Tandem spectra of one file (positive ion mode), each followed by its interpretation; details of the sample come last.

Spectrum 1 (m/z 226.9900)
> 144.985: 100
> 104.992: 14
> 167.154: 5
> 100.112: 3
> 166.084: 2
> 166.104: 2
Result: Likely inorganic or metal-containing ion. Retention 2.8 min.

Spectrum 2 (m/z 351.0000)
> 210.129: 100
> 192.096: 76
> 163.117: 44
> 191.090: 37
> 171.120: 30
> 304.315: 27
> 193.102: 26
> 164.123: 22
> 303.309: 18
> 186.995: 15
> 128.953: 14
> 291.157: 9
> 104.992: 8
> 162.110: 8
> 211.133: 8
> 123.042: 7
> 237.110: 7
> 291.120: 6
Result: Reads as salt cluster ion (C8H12O8Na5+). A better scan would help confirm this. Retention 2.9 min.

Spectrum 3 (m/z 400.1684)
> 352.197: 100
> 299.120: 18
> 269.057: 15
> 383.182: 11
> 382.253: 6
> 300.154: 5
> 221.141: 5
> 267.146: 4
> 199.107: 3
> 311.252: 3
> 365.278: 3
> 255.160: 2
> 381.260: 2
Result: The ion is C21H26N3O3S+. A better scan would help confirm this. Much of the strong signal is not assigned to this ion. Retention 3.0 min.

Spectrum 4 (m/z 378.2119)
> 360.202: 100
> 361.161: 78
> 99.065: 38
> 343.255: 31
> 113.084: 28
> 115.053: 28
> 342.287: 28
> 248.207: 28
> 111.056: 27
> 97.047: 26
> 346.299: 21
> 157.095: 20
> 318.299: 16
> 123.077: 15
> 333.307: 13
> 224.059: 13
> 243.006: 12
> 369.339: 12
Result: Neutral losses: H2O to 360.202. Low-mass fragments fit 111.056 C5H7N2O+. Retention 3.0 min.

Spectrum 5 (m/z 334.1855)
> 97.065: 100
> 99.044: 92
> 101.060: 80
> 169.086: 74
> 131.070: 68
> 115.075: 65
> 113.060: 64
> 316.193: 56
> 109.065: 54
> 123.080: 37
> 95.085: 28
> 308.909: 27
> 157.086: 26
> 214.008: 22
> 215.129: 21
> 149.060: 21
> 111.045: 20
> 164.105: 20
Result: Likely formula C15H24O7 ([M+NH4]+, ion C15H28NO7+). A better scan would help confirm this. Retention 3.1 min.
Peak assignments: 95.085 C7H11+ | 97.065 C6H9O+ | 99.044 C5H7O2+ | 101.060 C5H9O2+ | 109.065 C7H9O+ | 111.045 C6H7O2+ | 113.060 C6H9O2+ | 115.075 C6H11O2+ | 123.080 C8H11O+ | 131.070 C6H11O3+ | 149.060 C9H9O2+ | 157.086 C8H13O3+ | 169.086 C9H13O3+ | 215.129 C11H19O4+

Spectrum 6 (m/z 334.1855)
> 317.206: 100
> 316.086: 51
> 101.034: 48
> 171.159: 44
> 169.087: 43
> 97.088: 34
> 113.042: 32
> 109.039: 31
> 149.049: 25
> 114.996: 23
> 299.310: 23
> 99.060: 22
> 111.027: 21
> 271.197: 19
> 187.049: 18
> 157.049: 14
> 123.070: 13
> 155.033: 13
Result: The ion is C15H28NO7+. A better scan would help confirm this. Much of the strong signal is not assigned to this ion. Retention 3.1 min.

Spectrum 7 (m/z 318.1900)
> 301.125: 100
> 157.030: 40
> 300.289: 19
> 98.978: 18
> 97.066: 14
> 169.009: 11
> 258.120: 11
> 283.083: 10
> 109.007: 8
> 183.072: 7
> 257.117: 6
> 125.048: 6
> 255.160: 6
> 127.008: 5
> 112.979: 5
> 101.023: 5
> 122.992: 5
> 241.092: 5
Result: The ion is C15H28NO6+. A better scan would help confirm this. Much of the strong signal is not assigned to this ion. Retention 3.1 min.

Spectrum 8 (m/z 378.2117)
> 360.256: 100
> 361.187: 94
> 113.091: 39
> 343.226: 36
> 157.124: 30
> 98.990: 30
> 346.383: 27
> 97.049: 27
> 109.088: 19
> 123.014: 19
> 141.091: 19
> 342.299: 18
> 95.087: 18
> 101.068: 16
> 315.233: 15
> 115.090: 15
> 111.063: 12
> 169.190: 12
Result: Tentative composition C17H32NO8+. A better scan would help confirm this. Much of the strong signal is not assigned to this ion. Retention 3.2 min.

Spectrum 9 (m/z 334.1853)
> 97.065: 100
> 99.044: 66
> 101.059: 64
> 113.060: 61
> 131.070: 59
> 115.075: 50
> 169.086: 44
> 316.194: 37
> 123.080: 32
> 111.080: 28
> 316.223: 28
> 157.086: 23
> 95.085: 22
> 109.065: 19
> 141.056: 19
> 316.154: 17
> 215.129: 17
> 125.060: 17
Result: Likely formula C15H24O7 ([M+NH4]+, ion C15H28NO7+). A better scan would help confirm this. Retention 3.2 min.
Peak assignments: 95.085 C7H11+ | 97.065 C6H9O+ | 99.044 C5H7O2+ | 101.059 C5H9O2+ | 109.065 C7H9O+ | 111.080 C7H11O+ | 113.060 C6H9O2+ | 115.075 C6H11O2+ | 123.080 C8H11O+ | 125.060 C7H9O2+ | 131.070 C6H11O3+ | 157.086 C8H13O3+ | 169.086 C9H13O3+

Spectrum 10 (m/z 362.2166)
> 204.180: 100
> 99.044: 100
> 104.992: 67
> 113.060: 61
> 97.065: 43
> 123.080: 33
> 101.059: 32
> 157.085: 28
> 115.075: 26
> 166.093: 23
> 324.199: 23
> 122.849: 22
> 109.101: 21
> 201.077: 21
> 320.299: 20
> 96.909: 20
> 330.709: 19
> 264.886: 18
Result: Likely formula C17H28O7 ([M+NH4]+, ion C17H32NO7+). A better scan would help confirm this. Retention 3.3 min.
Peak assignments: 97.065 C6H9O+ | 99.044 C5H7O2+ | 101.059 C5H9O2+ | 109.101 C8H13+ | 113.060 C6H9O2+ | 115.075 C6H11O2+ | 123.080 C8H11O+ | 157.085 C8H13O3+

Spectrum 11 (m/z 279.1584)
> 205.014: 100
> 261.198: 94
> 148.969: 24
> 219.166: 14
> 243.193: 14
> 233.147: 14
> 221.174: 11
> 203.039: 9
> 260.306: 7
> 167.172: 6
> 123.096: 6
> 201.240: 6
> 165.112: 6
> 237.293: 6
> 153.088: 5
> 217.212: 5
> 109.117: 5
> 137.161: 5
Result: The ion is C16H23O4+. A better scan would help confirm this. Much of the strong signal is not assigned to this ion. Retention 3.3 min.

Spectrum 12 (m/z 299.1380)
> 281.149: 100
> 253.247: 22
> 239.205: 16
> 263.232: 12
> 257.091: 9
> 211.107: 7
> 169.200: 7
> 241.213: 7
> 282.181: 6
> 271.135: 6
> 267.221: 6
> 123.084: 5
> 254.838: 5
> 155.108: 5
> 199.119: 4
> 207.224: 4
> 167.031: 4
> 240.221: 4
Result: Tentative composition C17H19N2O3+. A better scan would help confirm this. Much of the strong signal is not assigned to this ion. Retention 3.4 min.

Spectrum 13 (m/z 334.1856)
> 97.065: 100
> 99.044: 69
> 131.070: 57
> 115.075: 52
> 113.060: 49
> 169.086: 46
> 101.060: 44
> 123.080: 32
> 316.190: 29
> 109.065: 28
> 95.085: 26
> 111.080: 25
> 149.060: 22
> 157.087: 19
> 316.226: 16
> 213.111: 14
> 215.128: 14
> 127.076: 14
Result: Likely formula C15H24O7 ([M+NH4]+, ion C15H28NO7+). A better scan would help confirm this. Retention 3.4 min.
Peak assignments: 95.085 C7H11+ | 97.065 C6H9O+ | 99.044 C5H7O2+ | 101.060 C5H9O2+ | 109.065 C7H9O+ | 111.080 C7H11O+ | 113.060 C6H9O2+ | 115.075 C6H11O2+ | 123.080 C8H11O+ | 127.076 C7H11O2+ | 131.070 C6H11O3+ | 149.060 C9H9O2+ | 157.087 C8H13O3+ | 169.086 C9H13O3+ | 215.128 C11H19O4+

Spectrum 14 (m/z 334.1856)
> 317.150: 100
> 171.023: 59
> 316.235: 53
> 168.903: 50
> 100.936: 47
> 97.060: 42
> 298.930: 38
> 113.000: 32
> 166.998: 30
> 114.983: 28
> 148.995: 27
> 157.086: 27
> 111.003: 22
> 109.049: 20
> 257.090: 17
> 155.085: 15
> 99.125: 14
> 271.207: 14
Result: The ion is C15H28NO7+. A better scan would help confirm this. Much of the strong signal is not assigned to this ion. Retention 3.4 min.

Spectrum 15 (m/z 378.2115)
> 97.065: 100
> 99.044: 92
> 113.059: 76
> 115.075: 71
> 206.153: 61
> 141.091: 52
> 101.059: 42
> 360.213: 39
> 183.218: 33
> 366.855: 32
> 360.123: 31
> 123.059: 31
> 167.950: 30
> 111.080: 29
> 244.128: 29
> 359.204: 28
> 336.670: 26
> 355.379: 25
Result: Tentative composition C17H32NO8+. A better scan would help confirm this. Retention 3.5 min.
Peak assignments: 97.065 C6H9O+ | 99.044 C5H7O2+ | 101.059 C5H9O2+ | 111.080 C7H11O+ | 113.059 C6H9O2+ | 115.075 C6H11O2+ | 141.091 C8H13O2+ | 206.153 C13H20NO+
Structure candidates for C17H28O8 [M+NH4]+, most likely first: CC(=O)OCC1OC(OCCCCC(=O)O)C(C)C(C)C1OC(C)=O (0.07) | CC(=O)OCC1OC(OCCCCC(=O)O)C(OC(C)=O)C(C)C1C (0.05) | not listed (0.88)

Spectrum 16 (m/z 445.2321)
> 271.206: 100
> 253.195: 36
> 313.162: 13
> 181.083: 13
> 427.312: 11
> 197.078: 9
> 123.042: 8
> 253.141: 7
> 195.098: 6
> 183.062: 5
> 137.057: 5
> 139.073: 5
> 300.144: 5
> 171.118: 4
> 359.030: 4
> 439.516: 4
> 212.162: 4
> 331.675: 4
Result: Tentative composition C24H33N2O6+. A better scan would help confirm this. Retention 3.6 min.
Peak assignments: 137.057 C3H9N2O4+ | 171.118 C13H15+ | 181.083 C5H13N2O5+ | 195.098 C6H15N2O5+ | 253.195 C19H25+ | 271.206 C19H27O+ | 300.144 C14H22NO6+

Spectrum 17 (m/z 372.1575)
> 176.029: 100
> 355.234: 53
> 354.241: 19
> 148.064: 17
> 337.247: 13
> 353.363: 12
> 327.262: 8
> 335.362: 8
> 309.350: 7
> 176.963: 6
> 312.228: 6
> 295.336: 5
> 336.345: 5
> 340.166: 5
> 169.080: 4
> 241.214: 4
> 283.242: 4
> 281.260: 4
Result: Tentative composition C16H26N3O5S+. A better scan would help confirm this. Retention 3.7 min.

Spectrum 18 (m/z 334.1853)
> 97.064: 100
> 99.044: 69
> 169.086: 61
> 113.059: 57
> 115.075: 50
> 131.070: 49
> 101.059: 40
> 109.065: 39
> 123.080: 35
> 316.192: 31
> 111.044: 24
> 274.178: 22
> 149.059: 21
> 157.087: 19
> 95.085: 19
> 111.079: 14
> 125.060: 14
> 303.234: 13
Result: Likely formula C15H24O7 ([M+NH4]+, ion C15H28NO7+). A better scan would help confirm this. Retention 3.7 min.
Peak assignments: 95.085 C7H11+ | 97.064 C6H9O+ | 99.044 C5H7O2+ | 101.059 C5H9O2+ | 109.065 C7H9O+ | 111.044 C6H7O2+ | 111.079 C7H11O+ | 113.059 C6H9O2+ | 115.075 C6H11O2+ | 123.080 C8H11O+ | 125.060 C7H9O2+ | 131.070 C6H11O3+ | 149.059 C9H9O2+ | 169.086 C9H13O3+

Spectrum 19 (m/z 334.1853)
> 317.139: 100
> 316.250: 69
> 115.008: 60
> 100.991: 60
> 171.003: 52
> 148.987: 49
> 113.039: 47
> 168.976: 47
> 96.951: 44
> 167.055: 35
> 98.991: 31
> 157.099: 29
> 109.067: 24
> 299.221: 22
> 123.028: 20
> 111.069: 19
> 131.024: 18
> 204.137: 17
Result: The ion is C15H28NO7+. A better scan would help confirm this. Much of the strong signal is not assigned to this ion. Retention 3.7 min.

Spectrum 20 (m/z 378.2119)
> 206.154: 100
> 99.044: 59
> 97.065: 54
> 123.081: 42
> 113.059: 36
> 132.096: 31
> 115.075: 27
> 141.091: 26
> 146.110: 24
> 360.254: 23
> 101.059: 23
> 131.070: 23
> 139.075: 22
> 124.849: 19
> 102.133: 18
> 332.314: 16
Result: Low-mass fragments fit 141.091 C8H13O2+, 131.070 C6H11O3+, 123.081 C8H11O+, 115.075 C6H11O2+, 113.059 C6H9O2+, 101.059 C5H9O2+, 99.044 C5H7O2+, 97.065 C6H9O+. Ranked ion formulas (unconfirmed): C17H32NO8+ (69% of fragment height). Retention 3.7 min.

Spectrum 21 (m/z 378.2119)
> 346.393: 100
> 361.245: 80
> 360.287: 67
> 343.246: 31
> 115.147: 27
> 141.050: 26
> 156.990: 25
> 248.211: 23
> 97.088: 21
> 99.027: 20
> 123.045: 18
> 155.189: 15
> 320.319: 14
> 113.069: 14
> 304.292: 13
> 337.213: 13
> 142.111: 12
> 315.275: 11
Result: Unknown. Retention 3.7 min.

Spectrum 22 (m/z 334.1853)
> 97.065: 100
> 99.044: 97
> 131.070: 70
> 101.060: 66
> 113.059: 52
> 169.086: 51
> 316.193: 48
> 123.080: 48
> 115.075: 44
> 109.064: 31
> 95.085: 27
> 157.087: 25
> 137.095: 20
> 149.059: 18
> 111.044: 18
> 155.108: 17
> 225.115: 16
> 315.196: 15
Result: Likely formula C15H24O7 ([M+NH4]+, ion C15H28NO7+). A better scan would help confirm this. Retention 3.8 min.
Peak assignments: 95.085 C7H11+ | 97.065 C6H9O+ | 99.044 C5H7O2+ | 101.060 C5H9O2+ | 109.064 C7H9O+ | 111.044 C6H7O2+ | 113.059 C6H9O2+ | 115.075 C6H11O2+ | 123.080 C8H11O+ | 131.070 C6H11O3+ | 137.095 C9H13O+ | 149.059 C9H9O2+ | 157.087 C8H13O3+ | 169.086 C9H13O3+

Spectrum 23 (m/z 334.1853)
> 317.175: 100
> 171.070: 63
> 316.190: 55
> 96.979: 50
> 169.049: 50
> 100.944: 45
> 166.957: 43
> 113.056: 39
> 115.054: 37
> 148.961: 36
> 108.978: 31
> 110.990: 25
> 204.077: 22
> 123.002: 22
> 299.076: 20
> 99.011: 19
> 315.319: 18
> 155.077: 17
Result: The ion is C15H28NO7+. A better scan would help confirm this. Much of the strong signal is not assigned to this ion. Retention 3.8 min.

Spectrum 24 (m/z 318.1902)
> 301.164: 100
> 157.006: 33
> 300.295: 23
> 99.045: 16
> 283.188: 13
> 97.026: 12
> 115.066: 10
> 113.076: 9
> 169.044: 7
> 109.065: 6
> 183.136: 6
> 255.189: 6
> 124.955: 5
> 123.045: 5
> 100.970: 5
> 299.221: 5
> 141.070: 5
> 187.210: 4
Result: Tentative composition C15H28NO6+. Retention 3.9 min.
Peak assignments: 109.065 C7H9O+ | 123.045 C7H7O2+ | 141.070 C11H9+ | 301.164 C15H25O6+ loss of NH3

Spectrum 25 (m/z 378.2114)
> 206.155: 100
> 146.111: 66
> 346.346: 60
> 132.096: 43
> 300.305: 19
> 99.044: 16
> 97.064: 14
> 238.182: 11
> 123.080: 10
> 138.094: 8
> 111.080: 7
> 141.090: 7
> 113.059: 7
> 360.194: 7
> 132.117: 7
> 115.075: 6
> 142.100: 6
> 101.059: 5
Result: Low-mass fragments fit 123.080 C8H11O+, 115.075 C6H11O2+, 113.059 C6H9O2+, 111.080 C7H11O+, 99.044 C5H7O2+, 97.064 C6H9O+. Retention 3.9 min.

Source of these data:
Mass spectrometer: LTQ Velos ETD
Study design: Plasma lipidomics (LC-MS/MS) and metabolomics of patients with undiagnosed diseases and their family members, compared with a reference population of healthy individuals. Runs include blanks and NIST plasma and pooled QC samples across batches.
Method: LC-MS/MS lipidomics, positive mode
Run type: pooled QC
Dataset: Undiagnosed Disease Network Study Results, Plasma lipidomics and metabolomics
